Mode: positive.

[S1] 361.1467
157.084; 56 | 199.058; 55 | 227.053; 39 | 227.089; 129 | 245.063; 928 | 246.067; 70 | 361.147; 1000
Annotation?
Likely formula C14H26O9 ([M+Na]+, ion C14H26NaO9+). (p = 0.87). It comes off at 5.2 min.
Peaks:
  361.147 = precursor
  245.063 = C8H14NaO7+ (C6H12O2 lost)
  227.089 = C9H16NaO5+ (C5H10O4 lost)
  199.058 = C7H12NaO5+ (C7H14O4 lost)
  157.084 = C6H14NaO3+

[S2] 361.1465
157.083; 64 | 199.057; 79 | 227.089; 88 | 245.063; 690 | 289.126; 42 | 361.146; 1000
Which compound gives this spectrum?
Likely formula C14H26O9 ([M+Na]+, ion C14H26NaO9+). (p = 0.87). It comes off at 5.2 min.
Peaks:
  361.146 = precursor
  289.126 = C11H22NaO7+ (C3H4O2 lost)
  245.063 = C8H14NaO7+ (C6H12O2 lost)
  227.089 = C9H16NaO5+ (C5H10O4 lost)
  199.057 = C7H12NaO5+ (C7H14O4 lost)
  157.083 = C6H14NaO3+

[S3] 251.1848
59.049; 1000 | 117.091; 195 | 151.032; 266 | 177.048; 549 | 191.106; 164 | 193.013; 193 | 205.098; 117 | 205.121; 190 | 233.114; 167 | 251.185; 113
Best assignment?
Composition C12H27O5+; not identified further. This scan alone may not settle the call. It comes off at 6.5 min.

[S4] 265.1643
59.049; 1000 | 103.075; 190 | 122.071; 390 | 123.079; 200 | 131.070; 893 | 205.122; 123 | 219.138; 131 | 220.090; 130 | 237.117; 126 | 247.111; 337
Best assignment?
Likely formula C12H24O6 ([M+H]+, ion C12H25O6+). (p = 0.74). It comes off at 6.7 min.
Candidates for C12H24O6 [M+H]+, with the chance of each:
  18-Crown-6, C1COCCOCCOCCOCCOCCO1 19%
  something else 81%
Peaks:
  131.070 = C6H11O3+ (C6H14O3 lost)
  123.079 = C8H11O+ (C4H14O5 lost)
  103.075 = C5H11O2+ (C7H14O4 lost)
  59.049 = C3H7O+

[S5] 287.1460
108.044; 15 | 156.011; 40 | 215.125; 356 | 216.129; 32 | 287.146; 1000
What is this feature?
Likely formula C12H24O6 ([M+Na]+, ion C12H24NaO6+). (p = 0.90). It comes off at 6.4 min.
Candidates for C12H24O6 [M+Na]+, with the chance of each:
  3-[2-[2-(2-propoxyethoxy)ethoxy]ethoxy]propanoic acid, CCCOCCOCCOCCOCCC(=O)O 49%
  CC(C)OCCOCCOCCOCCC(=O)O 3%
  CC(O)COC(C)COC(C)COC(C)C(=O)O (in silico) 3%
  something else 45%
Peaks:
  287.146 = precursor
  215.125 = C9H20NaO4+ (C3H4O2 lost)

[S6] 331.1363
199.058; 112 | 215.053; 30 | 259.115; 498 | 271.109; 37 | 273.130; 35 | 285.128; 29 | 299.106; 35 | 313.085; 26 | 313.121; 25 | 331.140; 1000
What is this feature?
Tentative formulas, best first: C19H23O3S+ (score 0.30, explains 39%). It comes off at 5.7 min.

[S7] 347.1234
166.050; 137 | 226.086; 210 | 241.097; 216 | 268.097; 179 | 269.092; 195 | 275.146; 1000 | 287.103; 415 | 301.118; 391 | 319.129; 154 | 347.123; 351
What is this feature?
Likely formula C17H18N2O6 ([M+H]+, ion C17H19N2O6+). (p = 0.78). It comes off at 5.8 min.
Candidates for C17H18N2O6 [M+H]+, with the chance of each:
  O=Cc1cc(CCC(=O)O)c(Cc2[nH]c(C=O)cc2CCC(=O)O)[nH]1 28%
  something else 72%
Peaks:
  347.123 = precursor
  319.129 = C16H19N2O5+ (CO lost)
  301.118 = C16H17N2O4+ (CH2O2 lost)
  287.103 = C15H15N2O4+ (C2H4O2 lost)
  269.092 = C15H13N2O3+ (C2H6O3 lost)
  268.097 = C16H14NO3+ (CH5NO3 lost)
  241.097 = C14H13N2O2+ (C3H6O4 lost)
  226.086 = C14H12NO2+ (C3H7NO4 lost)
  166.050 = C8H8NO3+ (C9H11NO3 lost)

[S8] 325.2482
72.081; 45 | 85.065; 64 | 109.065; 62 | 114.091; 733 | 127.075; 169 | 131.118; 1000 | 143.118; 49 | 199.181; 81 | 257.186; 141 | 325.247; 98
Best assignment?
Likely formula C18H32N2O3 ([M+H]+, ion C18H33N2O3+). (p = 0.85). It comes off at 5.3 min.
Peaks:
  325.247 = precursor
  257.186 = C13H25N2O3+ (C5H8 lost)
  199.181 = C11H23N2O+ (C7H10O2 lost)
  143.118 = C7H15N2O+ (C11H18O2 lost)
  131.118 = C6H15N2O+ (C12H18O2 lost)
  127.075 = C7H11O2+ (C11H22N2O lost)
  114.091 = C6H12NO+
  109.065 = C7H9O+
  85.065 = C5H9O+
  72.081 = C4H10N+

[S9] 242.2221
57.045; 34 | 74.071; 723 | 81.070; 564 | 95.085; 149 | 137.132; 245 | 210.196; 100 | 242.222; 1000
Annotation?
Likely formula C13H27N3O ([M+H]+, ion C13H28N3O+). (p = 0.78). It comes off at 7.5 min.
Peaks:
  242.222 = precursor
  210.196 = C12H24N3+ (CH4O lost)
  137.132 = C10H17+ (C3H11N3O lost)
  95.085 = C7H11+ (C6H17N3O lost)
  81.070 = C6H9+ (C7H19N3O lost)
  57.045 = C2H5N2+ (C11H23NO lost)

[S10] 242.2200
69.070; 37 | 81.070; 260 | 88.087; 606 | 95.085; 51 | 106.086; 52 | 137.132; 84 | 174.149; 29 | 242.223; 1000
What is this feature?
Best ion formula, uncertain: C13H28N3O+. (p = 0.73). It comes off at 5.5 min.
Peaks:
  242.223 = precursor
  137.132 = C10H17+ (C3H11N3O lost)
  95.085 = C7H11+ (C6H17N3O lost)
  88.087 = C3H10N3+ (C10H18O lost)
  81.070 = C6H9+ (C7H19N3O lost)
  69.070 = C5H9+ (C8H19N3O lost)

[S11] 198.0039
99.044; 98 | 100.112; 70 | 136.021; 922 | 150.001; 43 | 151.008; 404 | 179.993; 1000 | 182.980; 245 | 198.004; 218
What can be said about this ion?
Likely formula C8H7NOS2 ([M+H]+, ion C8H8NOS2+). (p = 0.89). It comes off at 7.4 min.
Candidates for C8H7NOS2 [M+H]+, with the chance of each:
  2-methylsulfinyl-1,3-benzothiazole, CS(=O)c1nc2ccccc2s1 (in silico) 21%
  something else 79%
Peaks:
  198.004 = precursor
  182.980 = C7H5NOS2+•
  179.993 = C8H6NS2+ (H2O lost)
  151.008 = C7H5NOS+•
  150.001 = C7H4NOS+ (CH4S lost)
  136.021 = C7H6NS+ (CH2OS lost)

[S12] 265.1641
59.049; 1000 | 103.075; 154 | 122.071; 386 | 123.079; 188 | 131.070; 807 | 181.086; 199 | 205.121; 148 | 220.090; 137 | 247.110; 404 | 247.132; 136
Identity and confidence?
Likely formula C12H24O6 ([M+H]+, ion C12H25O6+). (p = 0.74). It comes off at 6.6 min.
Candidates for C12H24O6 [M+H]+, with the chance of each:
  18-Crown-6, C1COCCOCCOCCOCCOCCO1 19%
  something else 81%
Peaks:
  181.086 = C10H13O3+ (C2H12O3 lost)
  131.070 = C6H11O3+ (C6H14O3 lost)
  103.075 = C5H11O2+ (C7H14O4 lost)
  59.049 = C3H7O+

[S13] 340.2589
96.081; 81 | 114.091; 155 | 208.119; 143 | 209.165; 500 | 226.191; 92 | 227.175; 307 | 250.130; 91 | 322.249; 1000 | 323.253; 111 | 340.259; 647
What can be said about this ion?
Likely O=C1CCCCCNC(=O)CCCCCNC(=O)CCCCCN1 (C18H33N3O3, [M+H]+). Likely class: Lactams. (p = 0.74). It comes off at 5.2 min.
Candidates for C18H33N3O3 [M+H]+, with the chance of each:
  O=C1CCCCCNC(=O)CCCCCNC(=O)CCCCCN1 74%
  something else 26%
Peaks:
  340.259 = precursor
  322.249 = C18H32N3O2+ (H2O lost)
  227.175 = C12H23N2O2+ (C6H11NO lost)
  226.191 = C12H24N3O+ (C6H10O2 lost)
  209.165 = C12H21N2O+ (C6H13NO2 lost)
  114.091 = C6H12NO+
  96.081 = C6H10N+

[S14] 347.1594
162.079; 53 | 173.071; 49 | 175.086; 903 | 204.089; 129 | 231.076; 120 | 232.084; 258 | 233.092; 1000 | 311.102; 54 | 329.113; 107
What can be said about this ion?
Likely formula C18H22N2O5 ([M+H]+, ion C18H23N2O5+). (p = 0.76). It comes off at 7.0 min.
Peaks:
  233.092 = C12H13N2O3+ (C6H10O2 lost)
  232.084 = C12H12N2O3+•
  231.076 = C12H11N2O3+ (C6H12O2 lost)
  204.089 = C11H12N2O2+•
  175.086 = C10H11N2O+ (C8H12O4 lost)
  173.071 = C10H9N2O+ (C8H14O4 lost)

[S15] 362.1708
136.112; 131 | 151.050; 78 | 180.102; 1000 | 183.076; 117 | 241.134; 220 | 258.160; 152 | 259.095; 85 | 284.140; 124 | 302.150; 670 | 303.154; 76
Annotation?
Best ion formula, uncertain: C18H24N3O5+. (p = 0.64). It comes off at 7.6 min.
Peaks:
  302.150 = C16H20N3O3+ (C2H4O2 lost)
  284.140 = C16H18N3O2+ (C2H6O3 lost)
  258.160 = C15H20N3O+ (C3H4O4 lost)
  241.134 = C15H17N2O+ (C3H7NO4 lost)
  183.076 = C8H11N2O3+ (C10H13NO2 lost)
  180.102 = C10H14NO2+ (C8H10N2O3 lost)
  151.050 = C7H7N2O2+
  136.112 = C9H14N+

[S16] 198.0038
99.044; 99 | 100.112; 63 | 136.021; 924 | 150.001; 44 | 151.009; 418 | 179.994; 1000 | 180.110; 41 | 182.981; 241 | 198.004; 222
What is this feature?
Likely formula C8H7NOS2 ([M+H]+, ion C8H8NOS2+). (p = 0.89). It comes off at 7.3 min.
Candidates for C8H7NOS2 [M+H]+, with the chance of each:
  2-methylsulfinyl-1,3-benzothiazole, CS(=O)c1nc2ccccc2s1 (in silico) 21%
  something else 79%
Peaks:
  198.004 = precursor
  182.981 = C7H5NOS2+•
  179.994 = C8H6NS2+ (H2O lost)
  151.009 = C7H5NOS+•
  150.001 = C7H4NOS+ (CH4S lost)
  136.021 = C7H6NS+ (CH2OS lost)

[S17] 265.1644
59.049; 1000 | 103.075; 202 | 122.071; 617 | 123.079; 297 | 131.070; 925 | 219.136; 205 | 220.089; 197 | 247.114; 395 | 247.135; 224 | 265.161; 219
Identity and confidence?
Likely formula C12H24O6 ([M+H]+, ion C12H25O6+). It comes off at 6.8 min.

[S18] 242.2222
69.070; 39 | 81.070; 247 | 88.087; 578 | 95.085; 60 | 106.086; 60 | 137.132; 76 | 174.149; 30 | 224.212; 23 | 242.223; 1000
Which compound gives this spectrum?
Best ion formula, uncertain: C13H28N3O+. (p = 0.78). It comes off at 5.5 min.
Peaks:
  242.223 = precursor
  224.212 = C13H26N3+ (H2O lost)
  137.132 = C10H17+ (C3H11N3O lost)
  95.085 = C7H11+ (C6H17N3O lost)
  88.087 = C3H10N3+ (C10H18O lost)
  81.070 = C6H9+ (C7H19N3O lost)
  69.070 = C5H9+ (C8H19N3O lost)

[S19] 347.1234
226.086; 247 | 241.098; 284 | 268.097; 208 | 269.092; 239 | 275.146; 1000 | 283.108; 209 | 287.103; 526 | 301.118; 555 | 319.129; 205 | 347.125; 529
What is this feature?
Likely formula C17H18N2O6 ([M+H]+, ion C17H19N2O6+). (p = 0.77). It comes off at 5.7 min.
Candidates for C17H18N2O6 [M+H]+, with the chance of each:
  O=Cc1cc(CCC(=O)O)c(Cc2[nH]c(C=O)cc2CCC(=O)O)[nH]1 7%
  Miraxanthin V, O=C(O)C1=CC(=CC=NCCc2ccc(O)c(O)c2)CC(C(=O)O)N1 4%
  something else 89%
Peaks:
  347.125 = precursor
  319.129 = C16H19N2O5+ (CO lost)
  301.118 = C16H17N2O4+ (CH2O2 lost)
  287.103 = C15H15N2O4+ (C2H4O2 lost)
  283.108 = C16H15N2O3+ (CH2O2 + H2O lost)
  269.092 = C15H13N2O3+ (C2H6O3 lost)
  268.097 = C16H14NO3+ (CH5NO3 lost)
  241.098 = C14H13N2O2+ (C3H6O4 lost)
  226.086 = C14H12NO2+ (C3H7NO4 lost)

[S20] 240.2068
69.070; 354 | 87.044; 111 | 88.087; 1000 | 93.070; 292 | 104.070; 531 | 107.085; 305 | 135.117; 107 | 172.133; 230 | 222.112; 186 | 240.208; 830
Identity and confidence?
Small ions: 135.117 C10H15+, 107.085 C8H11+, 93.070 C7H9+, 88.087 C3H10N3+, 69.070 C5H9+. It comes off at 5.6 min.

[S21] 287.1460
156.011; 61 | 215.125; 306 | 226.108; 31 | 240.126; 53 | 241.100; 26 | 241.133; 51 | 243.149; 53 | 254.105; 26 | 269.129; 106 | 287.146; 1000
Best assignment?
Best ion formula, uncertain: C12H24NaO6+. It comes off at 6.1 min.

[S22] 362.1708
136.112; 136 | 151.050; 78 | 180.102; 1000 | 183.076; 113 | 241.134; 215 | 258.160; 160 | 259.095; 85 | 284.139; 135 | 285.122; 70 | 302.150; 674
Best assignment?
Best ion formula, uncertain: C18H24N3O5+. (p = 0.64). It comes off at 7.6 min.
Peaks:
  302.150 = C16H20N3O3+ (C2H4O2 lost)
  284.139 = C16H18N3O2+ (C2H6O3 lost)
  258.160 = C15H20N3O+ (C3H4O4 lost)
  241.134 = C15H17N2O+ (C3H7NO4 lost)
  183.076 = C8H11N2O3+ (C10H13NO2 lost)
  180.102 = C10H14NO2+ (C8H10N2O3 lost)
  151.050 = C7H7N2O2+
  136.112 = C9H14N+

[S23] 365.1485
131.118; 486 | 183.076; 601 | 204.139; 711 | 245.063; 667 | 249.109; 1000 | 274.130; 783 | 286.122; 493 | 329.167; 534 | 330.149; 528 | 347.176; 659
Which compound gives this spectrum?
Best ion formula, uncertain: C12H31O8P2+. This ion alone may not settle the call. It comes off at 7.6 min.

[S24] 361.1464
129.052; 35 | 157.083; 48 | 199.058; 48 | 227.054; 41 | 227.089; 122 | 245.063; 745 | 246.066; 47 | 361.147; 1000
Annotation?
Likely formula C14H26O9 ([M+Na]+, ion C14H26NaO9+). (p = 0.88). It comes off at 5.0 min.
Peaks:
  361.147 = precursor
  245.063 = C8H14NaO7+ (C6H12O2 lost)
  227.089 = C9H16NaO5+ (C5H10O4 lost)
  199.058 = C7H12NaO5+ (C7H14O4 lost)
  157.083 = C6H14NaO3+
  129.052 = C4H10NaO3+

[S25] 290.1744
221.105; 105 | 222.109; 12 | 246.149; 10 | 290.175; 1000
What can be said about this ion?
Best ion formula, uncertain: C17H24NO3+. (p = 0.83). It comes off at 6.3 min.
Peaks:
  290.175 = precursor
  246.149 = C15H20NO2+ (C2H4O lost)
  221.105 = C12H15NO3+•

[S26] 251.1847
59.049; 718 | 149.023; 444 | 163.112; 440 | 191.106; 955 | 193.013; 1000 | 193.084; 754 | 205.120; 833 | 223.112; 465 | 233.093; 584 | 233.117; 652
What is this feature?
Best ion formula, uncertain: C12H27O5+. It comes off at 6.3 min.

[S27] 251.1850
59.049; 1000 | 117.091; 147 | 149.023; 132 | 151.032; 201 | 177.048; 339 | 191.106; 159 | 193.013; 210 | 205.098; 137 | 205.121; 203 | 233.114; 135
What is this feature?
Best ion formula, uncertain: C12H27O5+. It comes off at 6.6 min.

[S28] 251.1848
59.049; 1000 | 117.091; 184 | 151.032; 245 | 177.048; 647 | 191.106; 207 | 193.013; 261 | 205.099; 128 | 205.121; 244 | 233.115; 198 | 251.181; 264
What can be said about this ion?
Best ion formula, uncertain: C12H27O5+. It comes off at 6.5 min.

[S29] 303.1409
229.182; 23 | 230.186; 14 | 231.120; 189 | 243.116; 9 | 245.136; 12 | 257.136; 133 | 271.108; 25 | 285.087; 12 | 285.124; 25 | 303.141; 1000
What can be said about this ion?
Neutral losses: CH2O2 to 257.136. Tentative formulas, best first: C18H23O2S+ (score 0.46, explains 51%); C12H24NaO7+ (score 0.11, explains 47%). It comes off at 5.1 min.

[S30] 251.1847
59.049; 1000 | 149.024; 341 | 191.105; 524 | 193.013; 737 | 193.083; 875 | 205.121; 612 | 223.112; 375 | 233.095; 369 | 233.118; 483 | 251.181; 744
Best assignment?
Composition C12H27O5+; not identified further. This scan alone may not settle the call. It comes off at 6.3 min.

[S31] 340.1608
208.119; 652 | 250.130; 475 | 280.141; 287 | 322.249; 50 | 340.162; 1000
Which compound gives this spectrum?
Neutral losses: C2H4O2 to 280.141, C5H8O4 to 208.119. It comes off at 5.4 min.

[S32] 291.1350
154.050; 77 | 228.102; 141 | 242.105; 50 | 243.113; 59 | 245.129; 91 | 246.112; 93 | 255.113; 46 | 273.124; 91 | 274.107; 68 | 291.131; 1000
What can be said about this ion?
Neutral losses: H2O to 273.124, 2 H2O to 255.113, CH3NO to 246.112, CH2O2 to 245.129. Small ions: 154.050 C7H8NO3+. It comes off at 7.7 min.

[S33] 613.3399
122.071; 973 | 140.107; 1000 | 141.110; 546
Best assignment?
Composition C26H54NaO14+; not identified further. This ion alone may not settle the call. It comes off at 7.2 min.

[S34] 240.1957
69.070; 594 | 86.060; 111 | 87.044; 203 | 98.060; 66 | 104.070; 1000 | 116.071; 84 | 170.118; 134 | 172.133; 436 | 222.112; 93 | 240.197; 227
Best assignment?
Likely formula C14H25NO2 ([M+H]+, ion C14H26NO2+). (p = 0.85). It comes off at 5.9 min.
Candidates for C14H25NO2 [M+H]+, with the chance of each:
  CC(C)=CCN(CC=C(C)C)CCCC(=O)O (in silico) 11%
  something else 89%
Peaks:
  240.197 = precursor
  172.133 = C9H18NO2+ (C5H8 lost)
  170.118 = C9H16NO2+ (C5H10 lost)
  116.071 = C5H10NO2+ (C9H16 lost)
  104.070 = C4H10NO2+ (C10H16 lost)
  98.060 = C5H8NO+ (C9H18O lost)
  87.044 = C4H7O2+ (C10H19N lost)
  86.060 = C4H8NO+ (C10H18O lost)
  69.070 = C5H9+ (C9H17NO2 lost)

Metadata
Source given for the study: environmental samples
Instrument: Q Exactive
Preparation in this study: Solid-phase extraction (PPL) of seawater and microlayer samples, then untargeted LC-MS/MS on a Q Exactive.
Extract: solid-phase extraction (PPL)
Material: total organic matter
Setting: seaspray mesocosm
Project: Environmental MEtabolomics from SEASCAPE Ocean Seaspray Mesocosm Experiment 2019
